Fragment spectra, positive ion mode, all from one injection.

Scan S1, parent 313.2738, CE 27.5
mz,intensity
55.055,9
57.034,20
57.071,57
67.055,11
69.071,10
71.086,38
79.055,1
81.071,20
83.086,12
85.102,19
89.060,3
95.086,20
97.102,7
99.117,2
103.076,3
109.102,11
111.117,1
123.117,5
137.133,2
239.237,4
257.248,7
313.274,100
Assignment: Probably MG 16:0, C19H38O4, as [M+H-H2O]+. (p = 0.84).
Assigned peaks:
- 313.274: C19H37O3+ precursor
- 257.248: C16H33O2+
- 239.237: C16H31O+
- 123.117: C9H15+
- 109.102: C8H13+
- 103.076: C5H11O2+
- 97.102: C7H13+
- 95.086: C7H11+
- 85.102: C6H13+
- 83.086: C6H11+
- 81.071: C6H9+
- 71.086: C5H11+
- 69.071: C5H9+
- 67.055: C5H7+
- 57.071: C4H9+
- 57.034: C3H5O+
- 55.055: C4H7+

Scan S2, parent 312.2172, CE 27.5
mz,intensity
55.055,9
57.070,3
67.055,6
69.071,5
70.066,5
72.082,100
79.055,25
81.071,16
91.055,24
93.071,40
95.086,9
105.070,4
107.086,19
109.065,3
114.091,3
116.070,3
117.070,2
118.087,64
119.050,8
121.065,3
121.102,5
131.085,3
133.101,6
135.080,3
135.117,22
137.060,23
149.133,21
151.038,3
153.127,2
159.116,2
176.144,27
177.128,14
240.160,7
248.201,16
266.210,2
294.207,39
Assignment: Ion C17H30NO4+, likely [M+H]+ of C17H29NO4; structure open. Class: Carboxylic acids and derivatives. (p = 0.85).
Assigned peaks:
- 294.207: C17H28NO3+
- 248.201: C16H26NO+
- 240.160: C13H22NO3+
- 177.128: C12H17O+
- 176.144: C12H18N+
- 149.133: C11H17+
- 137.060: C8H9O2+
- 135.117: C10H15+
- 133.101: C10H13+
- 121.102: C9H13+
- 119.050: C8H7O+
- 118.087: C5H12NO2+
- 107.086: C8H11+
- 105.070: C8H9+
- 95.086: C7H11+
- 93.071: C7H9+
- 91.055: C7H7+
- 81.071: C6H9+
- 79.055: C6H7+
- 72.082: C4H10N+
- 70.066: C4H8N+
- 69.071: C5H9+
- 67.055: C5H7+
- 55.055: C4H7+
Chance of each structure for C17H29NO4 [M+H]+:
- 17% CCC=CCC1C(O)CCC1CC(=O)NC(C(=O)O)C(C)C (in silico)
- 83% other

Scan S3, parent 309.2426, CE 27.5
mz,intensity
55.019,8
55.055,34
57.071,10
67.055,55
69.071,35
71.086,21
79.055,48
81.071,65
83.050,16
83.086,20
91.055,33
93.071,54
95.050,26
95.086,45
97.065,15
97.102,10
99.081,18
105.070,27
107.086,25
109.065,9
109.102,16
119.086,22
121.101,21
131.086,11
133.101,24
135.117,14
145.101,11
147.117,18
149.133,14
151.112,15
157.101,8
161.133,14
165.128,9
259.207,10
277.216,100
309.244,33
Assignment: Tentatively the lipid FA 18:3;O methyl ester (C19H32O3, [M+H]+). (p = 0.63).
Assigned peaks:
- 309.244: C19H33O3+ precursor
- 277.216: C18H29O2+
- 259.207: C18H27O+
- 165.128: C11H17O+
- 161.133: C12H17+
- 157.101: C12H13+
- 151.112: C10H15O+
- 149.133: C11H17+
- 147.117: C11H15+
- 145.101: C11H13+
- 135.117: C10H15+
- 133.101: C10H13+
- 131.086: C10H11+
- 121.101: C9H13+
- 119.086: C9H11+
- 109.102: C8H13+
- 109.065: C7H9O+
- 107.086: C8H11+
- 105.070: C8H9+
- 99.081: C6H11O+
- 97.102: C7H13+
- 97.065: C6H9O+
- 95.086: C7H11+
- 95.050: C6H7O+
- 93.071: C7H9+
- 91.055: C7H7+
- 83.086: C6H11+
- 83.050: C5H7O+
- 81.071: C6H9+
- 79.055: C6H7+
- 71.086: C5H11+
- 69.071: C5H9+
- 67.055: C5H7+
- 57.071: C4H9+
- 55.055: C4H7+
- 55.019: C3H3O+

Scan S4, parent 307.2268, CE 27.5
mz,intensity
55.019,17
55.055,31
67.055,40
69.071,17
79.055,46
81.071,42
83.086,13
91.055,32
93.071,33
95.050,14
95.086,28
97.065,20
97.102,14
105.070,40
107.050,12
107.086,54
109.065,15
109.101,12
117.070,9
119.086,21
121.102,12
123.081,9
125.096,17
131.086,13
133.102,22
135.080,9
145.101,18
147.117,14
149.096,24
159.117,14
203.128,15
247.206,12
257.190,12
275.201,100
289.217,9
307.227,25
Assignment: Tentatively the lipid FA 18:4;O methyl ester (C19H30O3, [M+H]+). (p = 0.50).
Assigned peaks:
- 307.227: C19H31O3+ precursor
- 289.217: C19H29O2+
- 275.201: C18H27O2+
- 257.190: C18H25O+
- 247.206: C17H27O+
- 159.117: C12H15+
- 149.096: C10H13O+
- 147.117: C11H15+
- 145.101: C11H13+
- 135.080: C9H11O+
- 133.102: C10H13+
- 131.086: C10H11+
- 125.096: C8H13O+
- 123.081: C8H11O+
- 121.102: C9H13+
- 119.086: C9H11+
- 117.070: C9H9+
- 109.101: C8H13+
- 109.065: C7H9O+
- 107.086: C8H11+
- 107.050: C7H7O+
- 105.070: C8H9+
- 97.102: C7H13+
- 97.065: C6H9O+
- 95.086: C7H11+
- 95.050: C6H7O+
- 93.071: C7H9+
- 91.055: C7H7+
- 83.086: C6H11+
- 81.071: C6H9+
- 79.055: C6H7+
- 69.071: C5H9+
- 67.055: C5H7+
- 55.055: C4H7+
- 55.019: C3H3O+

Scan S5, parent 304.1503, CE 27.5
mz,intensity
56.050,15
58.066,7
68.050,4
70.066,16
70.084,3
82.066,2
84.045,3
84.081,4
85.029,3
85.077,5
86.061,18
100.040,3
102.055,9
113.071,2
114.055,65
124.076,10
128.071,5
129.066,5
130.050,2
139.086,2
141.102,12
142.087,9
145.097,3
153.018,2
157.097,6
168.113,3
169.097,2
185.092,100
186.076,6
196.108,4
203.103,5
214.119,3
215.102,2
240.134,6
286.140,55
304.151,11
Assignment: [M+H]+ of C12H21N3O6, probably Nicotianamine, NC(CCNC(CCN1CCC1C(=O)O)C(=O)O)C(=O)O. (p = 0.74).
Assigned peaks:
- 304.151: C12H22N3O6+ precursor
- 286.140: C12H20N3O5+
- 240.134: C11H18N3O3+
- 203.103: C8H15N2O4+
- 196.108: C9H14N3O2+
- 186.076: C8H12NO4+
- 185.092: C8H13N2O3+
- 157.097: C7H13N2O2+
- 142.087: C7H12NO2+
- 141.102: C7H13N2O+
- 129.066: C5H9N2O2+
- 128.071: C6H10NO2+
- 124.076: C7H10NO+
- 114.055: C5H8NO2+
- 102.055: C4H8NO2+
- 86.061: C4H8NO+
- 85.077: C4H9N2+
- 70.066: C4H8N+
- 68.050: C4H6N+
- 58.066: C3H8N+
- 56.050: C3H6N+
Chance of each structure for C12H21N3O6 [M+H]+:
- 74% Nicotianamine, NC(CCNC(CCN1CCC1C(=O)O)C(=O)O)C(=O)O
- 26% other

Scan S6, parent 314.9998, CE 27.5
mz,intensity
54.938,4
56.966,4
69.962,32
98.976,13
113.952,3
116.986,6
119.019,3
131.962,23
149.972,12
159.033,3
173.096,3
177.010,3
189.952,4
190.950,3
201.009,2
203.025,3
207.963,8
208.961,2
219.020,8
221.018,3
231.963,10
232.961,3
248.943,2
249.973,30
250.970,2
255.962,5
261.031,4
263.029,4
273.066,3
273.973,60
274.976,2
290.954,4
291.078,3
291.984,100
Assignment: Reads as inorganic or metal-containing ion. (p = 0.80).

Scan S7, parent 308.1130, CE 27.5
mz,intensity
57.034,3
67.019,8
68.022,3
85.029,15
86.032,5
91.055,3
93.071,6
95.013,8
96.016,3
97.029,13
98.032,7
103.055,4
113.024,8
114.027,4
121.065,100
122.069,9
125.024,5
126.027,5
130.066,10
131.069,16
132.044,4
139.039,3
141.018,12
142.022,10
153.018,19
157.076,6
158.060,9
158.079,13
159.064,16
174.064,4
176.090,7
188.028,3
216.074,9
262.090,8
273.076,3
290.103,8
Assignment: Ion C15H18NO6+, likely [M+H]+ of C15H17NO6; structure open. (p = 0.81).
Assigned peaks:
- 290.103: C15H16NO5+
- 158.060: C10H8NO+
- 153.018: C7H5O4+
- 141.018: C6H5O4+
- 130.066: C9H8N+
- 125.024: C6H5O3+
- 121.065: C8H9O+
- 113.024: C5H5O3+
- 103.055: C8H7+
- 97.029: C5H5O2+
- 95.013: C5H3O2+
- 93.071: C7H9+
- 85.029: C4H5O2+
- 67.019: C4H3O+

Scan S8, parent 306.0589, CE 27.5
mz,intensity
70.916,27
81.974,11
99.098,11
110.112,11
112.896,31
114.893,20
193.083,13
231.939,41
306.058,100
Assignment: Reads as inorganic or metal-containing ion. (p = 0.65).

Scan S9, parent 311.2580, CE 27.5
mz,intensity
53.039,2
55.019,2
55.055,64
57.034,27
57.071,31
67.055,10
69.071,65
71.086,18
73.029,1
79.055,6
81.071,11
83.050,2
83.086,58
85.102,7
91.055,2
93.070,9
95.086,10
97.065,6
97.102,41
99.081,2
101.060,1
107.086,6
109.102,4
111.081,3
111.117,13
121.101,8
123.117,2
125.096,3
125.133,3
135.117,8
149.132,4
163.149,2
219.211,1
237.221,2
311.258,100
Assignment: Tentatively the lipid MG 16:1 (C19H36O4, [M+H-H2O]+). (p = 0.52).
Assigned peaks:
- 311.258: C19H35O3+ precursor
- 149.132: C11H17+
- 135.117: C10H15+
- 125.133: C9H17+
- 125.096: C8H13O+
- 121.101: C9H13+
- 111.117: C8H15+
- 111.081: C7H11O+
- 109.102: C8H13+
- 107.086: C8H11+
- 97.102: C7H13+
- 97.065: C6H9O+
- 95.086: C7H11+
- 93.070: C7H9+
- 85.102: C6H13+
- 83.086: C6H11+
- 81.071: C6H9+
- 79.055: C6H7+
- 71.086: C5H11+
- 69.071: C5H9+
- 67.055: C5H7+
- 57.071: C4H9+
- 57.034: C3H5O+
- 55.055: C4H7+

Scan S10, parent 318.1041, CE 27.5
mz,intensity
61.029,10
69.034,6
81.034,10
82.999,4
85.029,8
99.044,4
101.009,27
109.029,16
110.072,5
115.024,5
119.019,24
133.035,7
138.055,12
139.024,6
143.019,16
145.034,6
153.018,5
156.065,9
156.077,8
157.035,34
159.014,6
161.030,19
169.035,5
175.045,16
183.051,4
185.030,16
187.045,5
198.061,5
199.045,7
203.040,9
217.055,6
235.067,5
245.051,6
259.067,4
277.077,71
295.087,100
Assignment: By mass alone: 156.077 C6H10N3O2+, 156.065 C7H10NO3+, 109.029 C6H5O2+, 85.029 C4H5O2+. Formula: undetermined. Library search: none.

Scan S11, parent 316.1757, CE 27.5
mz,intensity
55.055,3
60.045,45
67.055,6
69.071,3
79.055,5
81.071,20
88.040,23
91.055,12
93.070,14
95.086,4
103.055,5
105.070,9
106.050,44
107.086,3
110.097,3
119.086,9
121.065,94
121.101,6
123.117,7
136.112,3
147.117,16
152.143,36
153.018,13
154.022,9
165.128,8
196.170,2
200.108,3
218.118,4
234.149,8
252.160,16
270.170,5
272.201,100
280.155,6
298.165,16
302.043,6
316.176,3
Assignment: Ion C15H26NO6+, likely [M+H]+ of C15H25NO6; structure open. (p = 0.91).
Assigned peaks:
- 316.176: C15H26NO6+ precursor
- 298.165: C15H24NO5+
- 280.155: C15H22NO4+
- 270.170: C14H24NO4+
- 252.160: C14H22NO3+
- 234.149: C14H20NO2+
- 165.128: C11H17O+
- 153.018: C7H5O4+
- 152.143: C10H18N+
- 147.117: C11H15+
- 123.117: C9H15+
- 121.101: C9H13+
- 121.065: C8H9O+
- 119.086: C9H11+
- 106.050: C3H8NO3+
- 105.070: C8H9+
- 103.055: C8H7+
- 93.070: C7H9+
- 91.055: C7H7+
- 88.040: C3H6NO2+
- 81.071: C6H9+
- 79.055: C6H7+
- 67.055: C5H7+
- 60.045: C2H6NO+

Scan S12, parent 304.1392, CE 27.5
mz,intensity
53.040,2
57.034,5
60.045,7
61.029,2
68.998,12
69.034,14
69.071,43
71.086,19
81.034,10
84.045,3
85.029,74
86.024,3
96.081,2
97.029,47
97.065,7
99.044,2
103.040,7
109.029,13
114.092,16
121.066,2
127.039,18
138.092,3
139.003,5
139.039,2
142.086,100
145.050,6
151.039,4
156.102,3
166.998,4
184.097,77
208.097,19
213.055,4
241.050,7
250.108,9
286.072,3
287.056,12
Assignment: Ion C13H22NO7+, likely [M+H]+ of C13H21NO7; structure open. (p = 0.81).
Assigned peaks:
- 250.108: C13H16NO4+
- 208.097: C11H14NO3+
- 184.097: C9H14NO3+
- 145.050: C6H9O4+
- 142.086: C7H12NO2+
- 127.039: C6H7O3+
- 114.092: C6H12NO+
- 109.029: C6H5O2+
- 103.040: C4H7O3+
- 97.065: C6H9O+
- 97.029: C5H5O2+
- 85.029: C4H5O2+
- 81.034: C5H5O+
- 71.086: C5H11+
- 69.071: C5H9+
- 69.034: C4H5O+
- 68.998: C3HO2+
- 60.045: C2H6NO+
- 57.034: C3H5O+

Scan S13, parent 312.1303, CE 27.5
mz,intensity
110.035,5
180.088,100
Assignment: [M+H]+ of C12H17N5O5, probably N2,N2-Dimethylguanosine, CN(C)c1nc2c(ncn2C2OC(CO)C(O)C2O)c(=O)[nH]1. Class: Purine nucleosides. (p = 0.88).
Assigned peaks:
- 180.088: C7H10N5O+
- 110.035: C4H4N3O+
Chance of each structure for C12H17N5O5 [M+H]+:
- 88% N2,N2-Dimethylguanosine, CN(C)c1nc2c(ncn2C2OC(CO)C(O)C2O)c(=O)[nH]1
- 12% other

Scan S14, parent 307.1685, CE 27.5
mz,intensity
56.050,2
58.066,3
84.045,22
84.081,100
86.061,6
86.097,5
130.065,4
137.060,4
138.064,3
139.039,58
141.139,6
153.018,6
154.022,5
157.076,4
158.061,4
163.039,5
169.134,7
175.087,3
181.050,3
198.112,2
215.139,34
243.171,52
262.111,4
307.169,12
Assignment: By mass alone: 169.134 C9H17N2O+, 141.139 C8H17N2+, 86.097 C5H12N+. Formula: undetermined. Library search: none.

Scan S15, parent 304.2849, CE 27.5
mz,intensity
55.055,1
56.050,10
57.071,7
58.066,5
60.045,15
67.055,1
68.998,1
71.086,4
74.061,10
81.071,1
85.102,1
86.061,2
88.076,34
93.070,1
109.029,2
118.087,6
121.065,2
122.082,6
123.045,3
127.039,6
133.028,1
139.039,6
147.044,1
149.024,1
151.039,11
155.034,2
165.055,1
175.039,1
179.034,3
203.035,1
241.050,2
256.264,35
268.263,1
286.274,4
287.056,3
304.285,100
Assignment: [M+H]+ of C17H37NO3; a weak lead is N,N-bis(2-hydroxyethyl)tridecan-1-amine oxide, CCCCCCCCCCCCC[N+]([O-])(CCO)CCO or something close to it. (p = 0.52).
Assigned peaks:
- 304.285: C17H38NO3+ precursor
- 286.274: C17H36NO2+
- 268.263: C17H34NO+
- 256.264: C16H34NO+
- 122.082: C4H12NO3+
- 118.087: C5H12NO2+
- 88.076: C4H10NO+
- 86.061: C4H8NO+
- 85.102: C6H13+
- 74.061: C3H8NO+
- 71.086: C5H11+
- 67.055: C5H7+
- 60.045: C2H6NO+
- 58.066: C3H8N+
- 57.071: C4H9+
- 56.050: C3H6N+
Chance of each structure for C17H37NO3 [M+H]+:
- 52% N,N-bis(2-hydroxyethyl)tridecan-1-amine oxide, CCCCCCCCCCCCC[N+]([O-])(CCO)CCO
- 48% other

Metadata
Study organism: Calliandra haematocephala
MS platform: Q Exactive
Title: Reference metabolome of Calliandra haematocephala, several tissues, redundant spectra removed
